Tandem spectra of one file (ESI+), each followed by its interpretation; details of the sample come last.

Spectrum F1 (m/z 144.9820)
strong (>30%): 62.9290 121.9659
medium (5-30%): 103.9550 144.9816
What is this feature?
Likely inorganic or metal-containing ion. RT 1.5 min.

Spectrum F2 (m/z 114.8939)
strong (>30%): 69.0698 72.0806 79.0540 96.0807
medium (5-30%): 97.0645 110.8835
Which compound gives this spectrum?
Not annotated. RT 2.0 min.

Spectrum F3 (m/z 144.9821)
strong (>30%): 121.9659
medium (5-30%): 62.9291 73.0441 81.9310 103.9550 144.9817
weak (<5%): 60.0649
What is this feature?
Likely inorganic or metal-containing ion. RT 1.9 min.

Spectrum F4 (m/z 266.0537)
strong (>30%): 150.0060 [C4H5KN3O+] 266.0527 [precursor]
weak (<5%): 107.0409 113.1489 152.0799 215.8224 239.7801 254.0625
What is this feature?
[M+K]+ of C9H13N3O4; a weak lead is Deoxycytidine, N=c1ccn(C2CC(O)C(CO)O2)c(O)n1 or something close to it. RT 1.3 min.
Candidates for C9H13N3O4 [M+K]+, with the chance of each: Deoxycytidine, N=c1ccn(C2CC(O)C(CO)O2)c(O)n1 47%; not listed 53%

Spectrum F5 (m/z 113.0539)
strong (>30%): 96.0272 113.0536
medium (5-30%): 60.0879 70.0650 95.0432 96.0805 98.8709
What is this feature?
Mass differences fit NH3 to 96.0272, H2O to 95.0432. RT 1.4 min.

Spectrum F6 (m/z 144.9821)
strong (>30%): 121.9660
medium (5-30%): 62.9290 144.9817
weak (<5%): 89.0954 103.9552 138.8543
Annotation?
Likely inorganic or metal-containing ion. RT 1.7 min.

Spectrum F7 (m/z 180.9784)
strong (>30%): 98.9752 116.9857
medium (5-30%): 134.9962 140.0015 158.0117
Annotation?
Likely inorganic or metal-containing ion. RT 1.3 min.

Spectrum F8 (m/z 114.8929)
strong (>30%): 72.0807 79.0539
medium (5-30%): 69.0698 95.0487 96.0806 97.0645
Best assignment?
No annotation. RT 1.1 min.

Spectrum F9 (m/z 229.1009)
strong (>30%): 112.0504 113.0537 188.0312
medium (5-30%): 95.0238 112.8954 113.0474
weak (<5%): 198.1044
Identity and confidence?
Fragments with one fitting formula: 95.0238 C4H3N2O+. RT 1.5 min.

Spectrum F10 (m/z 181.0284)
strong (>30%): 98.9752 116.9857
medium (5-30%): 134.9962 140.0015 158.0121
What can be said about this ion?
Likely calcium adduct ion: CaC6H9N2O2+. RT 1.1 min.

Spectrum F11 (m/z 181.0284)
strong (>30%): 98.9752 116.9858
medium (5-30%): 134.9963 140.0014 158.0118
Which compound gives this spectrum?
Likely calcium adduct ion: CaC6H9N2O2+. RT 2.0 min.

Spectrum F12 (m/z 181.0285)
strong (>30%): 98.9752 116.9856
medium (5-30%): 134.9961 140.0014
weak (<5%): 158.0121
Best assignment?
Likely calcium adduct ion: CaC6H9N2O2+. RT 1.3 min.

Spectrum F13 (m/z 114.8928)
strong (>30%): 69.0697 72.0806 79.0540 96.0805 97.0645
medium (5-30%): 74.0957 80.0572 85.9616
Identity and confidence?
No annotation. RT 1.9 min.

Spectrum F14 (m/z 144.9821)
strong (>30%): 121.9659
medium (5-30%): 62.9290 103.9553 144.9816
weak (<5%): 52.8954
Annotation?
Likely inorganic or metal-containing ion. RT 1.6 min.

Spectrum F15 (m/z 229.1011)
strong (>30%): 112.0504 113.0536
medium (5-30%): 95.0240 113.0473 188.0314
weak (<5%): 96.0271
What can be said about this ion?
Fragments with one fitting formula: 95.0240 C4H3N2O+. RT 1.2 min.

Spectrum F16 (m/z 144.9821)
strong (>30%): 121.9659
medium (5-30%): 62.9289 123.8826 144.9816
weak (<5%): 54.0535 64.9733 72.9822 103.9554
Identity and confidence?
Likely inorganic or metal-containing ion. RT 2.0 min.

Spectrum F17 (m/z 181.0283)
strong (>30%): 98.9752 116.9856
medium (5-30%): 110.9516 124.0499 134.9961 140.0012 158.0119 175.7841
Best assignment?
Likely calcium adduct ion: CaC6H9N2O2+. RT 1.9 min.

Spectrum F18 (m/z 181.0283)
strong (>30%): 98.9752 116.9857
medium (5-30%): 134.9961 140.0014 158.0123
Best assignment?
Likely calcium adduct ion: CaC6H9N2O2+. RT 2.0 min.

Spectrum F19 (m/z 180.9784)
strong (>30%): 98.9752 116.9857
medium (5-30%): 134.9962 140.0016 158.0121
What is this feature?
Likely inorganic or metal-containing ion. RT 1.3 min.

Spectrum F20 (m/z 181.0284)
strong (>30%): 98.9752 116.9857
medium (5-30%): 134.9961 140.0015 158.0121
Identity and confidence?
Likely calcium adduct ion: CaC6H9N2O2+. RT 1.4 min.

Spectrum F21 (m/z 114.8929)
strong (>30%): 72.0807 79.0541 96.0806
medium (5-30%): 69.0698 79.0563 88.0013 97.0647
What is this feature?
Unassigned. RT 1.6 min.

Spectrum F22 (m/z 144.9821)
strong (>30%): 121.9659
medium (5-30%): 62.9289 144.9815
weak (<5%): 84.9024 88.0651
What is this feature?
Likely inorganic or metal-containing ion. RT 1.8 min.

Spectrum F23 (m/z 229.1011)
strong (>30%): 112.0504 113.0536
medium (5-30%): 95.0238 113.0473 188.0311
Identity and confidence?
Fragments with one fitting formula: 95.0238 C4H3N2O+. RT 1.4 min.

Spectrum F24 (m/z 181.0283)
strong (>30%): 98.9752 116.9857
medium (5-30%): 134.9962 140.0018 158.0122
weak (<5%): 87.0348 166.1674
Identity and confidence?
Likely calcium adduct ion: CaC6H9N2O2+. RT 1.4 min.

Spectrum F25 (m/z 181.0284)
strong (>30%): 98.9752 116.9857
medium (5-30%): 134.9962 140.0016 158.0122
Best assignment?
Likely calcium adduct ion: CaC6H9N2O2+. RT 1.2 min.

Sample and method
Instrument: Thermo Fusion
Method: positive ion mode
Material: metabolite standards
Run type: standard
Title: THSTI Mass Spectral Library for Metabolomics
